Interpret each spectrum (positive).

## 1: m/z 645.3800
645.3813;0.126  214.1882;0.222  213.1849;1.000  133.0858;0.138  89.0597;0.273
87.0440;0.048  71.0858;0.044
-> By mass alone: 89.0597 C4H9O2+. Commonly read as 89.0597 (polyethylene glycol unit), though other structures fit. Tentative formulas, best first: C28H57N2O14+, score 0.15. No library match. RT 372 s.

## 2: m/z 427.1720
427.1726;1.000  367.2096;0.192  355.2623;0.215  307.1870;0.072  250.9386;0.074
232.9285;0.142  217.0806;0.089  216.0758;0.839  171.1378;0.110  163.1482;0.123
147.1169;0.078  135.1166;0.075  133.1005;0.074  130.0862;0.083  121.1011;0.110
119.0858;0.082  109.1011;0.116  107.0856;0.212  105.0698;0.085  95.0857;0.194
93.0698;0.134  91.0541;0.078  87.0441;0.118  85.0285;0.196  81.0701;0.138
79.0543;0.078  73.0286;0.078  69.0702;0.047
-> Tentative composition C22H28NaO7+. RT 302 s.

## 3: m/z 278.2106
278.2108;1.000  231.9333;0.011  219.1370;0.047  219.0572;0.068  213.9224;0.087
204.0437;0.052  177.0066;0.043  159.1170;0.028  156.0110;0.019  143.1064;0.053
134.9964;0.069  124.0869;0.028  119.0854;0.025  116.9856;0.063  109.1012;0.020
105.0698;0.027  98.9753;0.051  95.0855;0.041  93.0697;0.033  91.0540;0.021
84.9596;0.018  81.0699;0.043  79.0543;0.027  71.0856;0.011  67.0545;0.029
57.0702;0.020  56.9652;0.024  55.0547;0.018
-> Losses from the precursor: C3H9N to 219.1370. By mass alone: 143.1064 C8H15O2+, 95.0855 C7H11+, 81.0699 C6H9+. Formula: undetermined. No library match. RT 285 s.

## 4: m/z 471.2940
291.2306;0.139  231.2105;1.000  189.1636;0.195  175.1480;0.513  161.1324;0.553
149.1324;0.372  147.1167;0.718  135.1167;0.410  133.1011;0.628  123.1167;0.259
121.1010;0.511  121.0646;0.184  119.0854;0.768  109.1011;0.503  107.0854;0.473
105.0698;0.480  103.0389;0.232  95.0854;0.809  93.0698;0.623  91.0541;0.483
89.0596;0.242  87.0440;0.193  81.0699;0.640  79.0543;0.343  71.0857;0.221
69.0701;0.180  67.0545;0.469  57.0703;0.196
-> Losses from the precursor: C6H12O6 to 291.2306. C25H43O8+; most likely C25H42O8 as [M+H]+. No structure assigned. RT 403 s.
Chance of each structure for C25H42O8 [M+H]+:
methyl (E,9S,12S,13S)-9,12,13-triacetyloxyoctadec-10-enoate, CCCCCC(OC(C)=O)C(C=CC(CCCCCCCC(=O)OC)OC(C)=O)OC(C)=O, p=18%
methyl 11,12,15-triacetyloxyoctadec-13-enoate, CCCC(C=CC(OC(C)=O)C(CCCCCCCCCC(=O)OC)OC(C)=O)OC(C)=O, p=9%
not listed, p=73%

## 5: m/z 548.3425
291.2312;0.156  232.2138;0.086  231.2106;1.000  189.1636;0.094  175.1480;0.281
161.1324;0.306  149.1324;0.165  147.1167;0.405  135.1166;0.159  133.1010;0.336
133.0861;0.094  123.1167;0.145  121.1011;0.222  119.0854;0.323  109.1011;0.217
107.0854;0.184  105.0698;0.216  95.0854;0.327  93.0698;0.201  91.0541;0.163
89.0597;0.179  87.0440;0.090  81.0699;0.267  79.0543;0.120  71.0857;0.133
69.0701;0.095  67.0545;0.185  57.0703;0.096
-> Tentative composition C27H50NO10+. RT 409 s.

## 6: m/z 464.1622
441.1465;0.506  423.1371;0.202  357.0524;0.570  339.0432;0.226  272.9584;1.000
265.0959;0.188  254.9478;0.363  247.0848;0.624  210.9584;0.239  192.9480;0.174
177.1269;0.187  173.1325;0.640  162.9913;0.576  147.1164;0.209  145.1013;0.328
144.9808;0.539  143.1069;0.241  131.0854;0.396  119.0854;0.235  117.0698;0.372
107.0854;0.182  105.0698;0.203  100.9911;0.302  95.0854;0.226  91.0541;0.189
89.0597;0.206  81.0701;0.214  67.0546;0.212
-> By mass alone: 173.1325 C13H17+, 131.0854 C10H11+, 117.0698 C9H9+. Formula: undetermined. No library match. RT 284 s.

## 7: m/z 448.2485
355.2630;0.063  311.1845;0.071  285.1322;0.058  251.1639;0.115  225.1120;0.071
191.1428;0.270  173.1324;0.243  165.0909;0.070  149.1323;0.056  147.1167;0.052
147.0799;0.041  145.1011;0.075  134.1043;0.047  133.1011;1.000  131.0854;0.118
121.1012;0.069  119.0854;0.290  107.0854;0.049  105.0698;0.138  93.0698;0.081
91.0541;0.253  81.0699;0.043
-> By mass alone: 173.1324 C13H17+, 119.0854 C9H11+, 91.0541 C7H7+. Commonly read as 91.0541 (benzyl or tropylium), though other structures fit. Formula: undetermined. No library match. RT 293 s.

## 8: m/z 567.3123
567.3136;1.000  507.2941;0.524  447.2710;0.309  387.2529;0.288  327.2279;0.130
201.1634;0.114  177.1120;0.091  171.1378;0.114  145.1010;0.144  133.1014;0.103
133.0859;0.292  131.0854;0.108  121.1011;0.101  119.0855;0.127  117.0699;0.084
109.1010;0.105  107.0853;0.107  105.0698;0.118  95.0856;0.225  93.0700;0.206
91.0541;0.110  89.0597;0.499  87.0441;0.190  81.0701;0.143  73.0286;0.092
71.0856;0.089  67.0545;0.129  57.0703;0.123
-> By mass alone: 95.0856 C7H11+, 93.0700 C7H9+, 89.0597 C4H9O2+. Commonly read as 89.0597 (polyethylene glycol unit), though other structures fit. Tentative formulas, best first: C28H48NaO10+, score 0.11. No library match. RT 365 s.

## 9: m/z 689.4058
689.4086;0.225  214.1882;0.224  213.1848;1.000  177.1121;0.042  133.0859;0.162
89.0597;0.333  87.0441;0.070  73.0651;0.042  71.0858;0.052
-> By mass alone: 89.0597 C4H9O2+, 87.0441 C4H7O2+, 71.0858 C5H11+. Commonly read as 89.0597 (polyethylene glycol unit), though other structures fit. Formula: undetermined. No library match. RT 371 s.

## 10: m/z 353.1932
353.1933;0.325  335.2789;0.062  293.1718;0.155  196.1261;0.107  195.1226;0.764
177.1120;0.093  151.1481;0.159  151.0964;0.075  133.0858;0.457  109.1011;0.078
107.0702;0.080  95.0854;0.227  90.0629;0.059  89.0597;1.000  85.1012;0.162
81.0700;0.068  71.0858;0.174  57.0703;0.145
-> Losses from the precursor: C2H4O2 to 293.1718. C17H30NaO6+; most likely C17H30O6 as [M+Na]+. No structure assigned. RT 366 s.

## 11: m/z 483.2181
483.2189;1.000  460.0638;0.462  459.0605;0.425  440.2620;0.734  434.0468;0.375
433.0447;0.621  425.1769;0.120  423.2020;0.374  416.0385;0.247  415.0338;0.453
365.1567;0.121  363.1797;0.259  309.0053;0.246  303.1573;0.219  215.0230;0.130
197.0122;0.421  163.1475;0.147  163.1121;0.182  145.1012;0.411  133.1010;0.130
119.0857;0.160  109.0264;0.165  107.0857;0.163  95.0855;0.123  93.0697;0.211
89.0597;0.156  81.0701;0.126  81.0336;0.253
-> Tentative composition C22H36NaO10+. A better scan would help confirm this. RT 265 s.

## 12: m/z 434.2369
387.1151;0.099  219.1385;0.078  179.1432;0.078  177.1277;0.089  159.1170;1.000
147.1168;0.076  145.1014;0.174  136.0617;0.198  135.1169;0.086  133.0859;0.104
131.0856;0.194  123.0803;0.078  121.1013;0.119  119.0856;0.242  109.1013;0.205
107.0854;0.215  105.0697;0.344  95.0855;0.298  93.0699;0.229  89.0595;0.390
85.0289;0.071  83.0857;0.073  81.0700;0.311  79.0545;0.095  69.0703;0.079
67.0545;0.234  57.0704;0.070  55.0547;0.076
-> Tentative composition C20H36NO9+. The call may need more than this one scan. RT 251 s.

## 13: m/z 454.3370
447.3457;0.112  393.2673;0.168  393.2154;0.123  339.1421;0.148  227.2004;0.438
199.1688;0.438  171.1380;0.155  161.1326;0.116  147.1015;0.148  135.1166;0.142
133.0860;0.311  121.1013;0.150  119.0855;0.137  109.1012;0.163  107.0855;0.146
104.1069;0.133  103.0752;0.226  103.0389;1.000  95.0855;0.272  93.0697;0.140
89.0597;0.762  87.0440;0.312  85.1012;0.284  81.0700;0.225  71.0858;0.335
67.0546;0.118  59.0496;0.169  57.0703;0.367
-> C22H48NO8+; most likely C22H44O8 as [M+NH4]+. No structure assigned. A better scan would help confirm this. RT 373 s.
Chance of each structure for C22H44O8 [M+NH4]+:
CCCCCCCCCCOCCOCCOCCOCCOCCOCC(=O)O, p=9%
CCCCCCCCCCOC(=O)COCCOCCOCCOCCOCCO (in silico), p=3%
not listed, p=88%

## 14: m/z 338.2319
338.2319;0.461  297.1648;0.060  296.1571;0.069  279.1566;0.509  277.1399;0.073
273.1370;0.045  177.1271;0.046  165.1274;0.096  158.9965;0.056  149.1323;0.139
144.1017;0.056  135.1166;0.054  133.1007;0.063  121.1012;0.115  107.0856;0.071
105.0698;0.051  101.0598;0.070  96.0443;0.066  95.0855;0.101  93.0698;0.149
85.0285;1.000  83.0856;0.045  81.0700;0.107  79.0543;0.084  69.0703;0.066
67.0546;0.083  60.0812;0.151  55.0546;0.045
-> C19H32NO4+; most likely C19H31NO4 as [M+H]+. No structure assigned. Likely class: Fatty Acyls. RT 271 s.

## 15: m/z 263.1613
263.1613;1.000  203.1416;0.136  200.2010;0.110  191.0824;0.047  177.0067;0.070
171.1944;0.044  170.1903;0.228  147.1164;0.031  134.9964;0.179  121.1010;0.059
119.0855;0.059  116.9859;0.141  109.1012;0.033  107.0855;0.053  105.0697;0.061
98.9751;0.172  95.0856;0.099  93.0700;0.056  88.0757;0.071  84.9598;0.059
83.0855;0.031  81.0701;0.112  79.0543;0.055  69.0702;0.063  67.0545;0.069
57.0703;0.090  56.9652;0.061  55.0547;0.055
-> Ion formula C14H24NaO3+; adduct and structure open. This ion alone may not settle the call. RT 334 s.

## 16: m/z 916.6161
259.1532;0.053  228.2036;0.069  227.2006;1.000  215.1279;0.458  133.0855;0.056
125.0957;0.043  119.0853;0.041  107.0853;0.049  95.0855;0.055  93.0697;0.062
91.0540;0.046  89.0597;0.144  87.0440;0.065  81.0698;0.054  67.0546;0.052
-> C45H90NO17+; most likely C45H86O17 as [M+NH4]+. No structure assigned. RT 434 s.
Chance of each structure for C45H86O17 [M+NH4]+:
CCCCCCCCCCCC(=O)OCCOCCOCCOCCOCCOCCOCCOCCOCCOCCOCCOCCOC(=O)CCCCCCCC(=O)O (in silico), p=15%
not listed, p=85%

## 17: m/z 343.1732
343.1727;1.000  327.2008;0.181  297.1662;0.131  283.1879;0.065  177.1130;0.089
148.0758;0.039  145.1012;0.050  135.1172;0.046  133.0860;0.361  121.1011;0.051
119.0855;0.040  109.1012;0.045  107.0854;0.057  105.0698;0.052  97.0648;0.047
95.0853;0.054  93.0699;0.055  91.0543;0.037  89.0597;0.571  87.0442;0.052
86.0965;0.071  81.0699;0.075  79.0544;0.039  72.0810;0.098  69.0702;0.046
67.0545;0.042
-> By mass alone: 89.0597 C4H9O2+, 81.0699 C6H9+, 72.0810 C4H10N+. Commonly read as 89.0597 (polyethylene glycol unit), though other structures fit. Formula: undetermined. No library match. RT 268 s.

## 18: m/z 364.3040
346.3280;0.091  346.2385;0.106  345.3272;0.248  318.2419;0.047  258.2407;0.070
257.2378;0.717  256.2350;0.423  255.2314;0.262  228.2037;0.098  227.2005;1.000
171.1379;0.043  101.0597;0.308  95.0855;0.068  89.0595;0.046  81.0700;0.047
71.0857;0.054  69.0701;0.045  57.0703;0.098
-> By mass alone: 101.0597 C5H9O2+, 95.0855 C7H11+, 57.0703 C4H9+. Formula: undetermined. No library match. RT 440 s.

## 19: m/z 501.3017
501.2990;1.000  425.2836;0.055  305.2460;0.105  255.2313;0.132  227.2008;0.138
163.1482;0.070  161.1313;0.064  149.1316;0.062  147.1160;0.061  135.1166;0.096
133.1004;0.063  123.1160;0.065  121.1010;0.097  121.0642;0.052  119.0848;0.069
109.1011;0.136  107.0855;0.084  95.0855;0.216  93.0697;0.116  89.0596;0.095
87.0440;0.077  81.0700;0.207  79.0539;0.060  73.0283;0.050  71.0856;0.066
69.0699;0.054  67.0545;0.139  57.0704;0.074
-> By mass alone: 95.0855 C7H11+, 81.0700 C6H9+, 67.0545 C5H7+. Tentative formulas, best first: C24H46NaO9+, score 0.13. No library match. RT 429 s.

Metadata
Sample origin: Homo sapiens
Mass spectrometer: Q Exactive
Study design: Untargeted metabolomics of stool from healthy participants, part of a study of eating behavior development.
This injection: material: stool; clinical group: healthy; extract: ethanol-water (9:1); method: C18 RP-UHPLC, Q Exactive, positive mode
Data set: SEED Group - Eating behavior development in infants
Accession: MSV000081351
